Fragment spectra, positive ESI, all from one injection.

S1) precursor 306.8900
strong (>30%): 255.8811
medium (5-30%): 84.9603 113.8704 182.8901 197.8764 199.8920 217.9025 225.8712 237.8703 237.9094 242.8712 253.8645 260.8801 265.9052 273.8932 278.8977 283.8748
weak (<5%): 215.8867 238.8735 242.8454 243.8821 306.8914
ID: Likely inorganic or metal-containing ion. (p = 0.80). Retention time: 1.2 min.

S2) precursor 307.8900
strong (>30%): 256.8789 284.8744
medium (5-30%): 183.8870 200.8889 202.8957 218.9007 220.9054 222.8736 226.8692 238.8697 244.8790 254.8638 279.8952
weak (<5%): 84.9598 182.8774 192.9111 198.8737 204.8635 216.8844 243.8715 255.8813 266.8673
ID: Likely inorganic or metal-containing ion. (p = 0.80). Retention time: 1.3 min.

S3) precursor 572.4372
strong (>30%): 89.0603 [C4H9O2+] 133.0861 [C6H13O3+]
medium (5-30%): 85.1018 [C6H13+] 87.0446 [C4H7O2+] 117.0914 [C6H13O2+] 177.1123 [C8H17O4+]
weak (<5%): 82.8886 141.1645 221.1390 273.3352 371.2276 415.2530 555.4095 [C28H59O10+]
ID: [M+NH4]+ of C28H58O10; a weak lead is CCCCCCCCCCOCCOCCOCCOCCOCCOCCOCCOCCOCCO or something close to it. Class: Organooxygen compounds. (p = 0.52). Retention time: 0.9 min.
Candidates for C28H58O10 [M+NH4]+, with the chance of each: CCCCCCCCCCOCCOCCOCCOCCOCCOCCOCCOCCOCCO: 32%; CC(C)CCCCCCCOCCOCCOCCOCCOCCOCCOCCOCCOCCO: 4%; other: 64%

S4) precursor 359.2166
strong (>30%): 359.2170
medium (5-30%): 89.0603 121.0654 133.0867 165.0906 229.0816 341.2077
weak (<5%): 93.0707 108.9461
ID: Losses from the precursor: H2O to 341.2077. Fragments with one fitting formula: 133.0867 C6H13O3+, 121.0654 C8H9O+, 93.0707 C7H9+, 89.0603 C4H9O2+. Retention time: 0.9 min.

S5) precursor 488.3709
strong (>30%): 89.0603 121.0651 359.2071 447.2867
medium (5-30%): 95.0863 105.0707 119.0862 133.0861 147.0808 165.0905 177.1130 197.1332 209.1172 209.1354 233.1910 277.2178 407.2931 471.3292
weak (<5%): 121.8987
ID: Fragments with one fitting formula: 119.0862 C9H11+, 105.0707 C8H9+, 95.0863 C7H11+, 89.0603 C4H9O2+. Retention time: 1.0 min.

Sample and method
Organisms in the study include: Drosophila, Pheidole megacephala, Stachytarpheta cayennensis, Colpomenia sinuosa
Instrument: Q Exactive
Extract: methanol-water (7:3)
Latitude and longitude as deposited: 21.63 N, 158.04 W
Method: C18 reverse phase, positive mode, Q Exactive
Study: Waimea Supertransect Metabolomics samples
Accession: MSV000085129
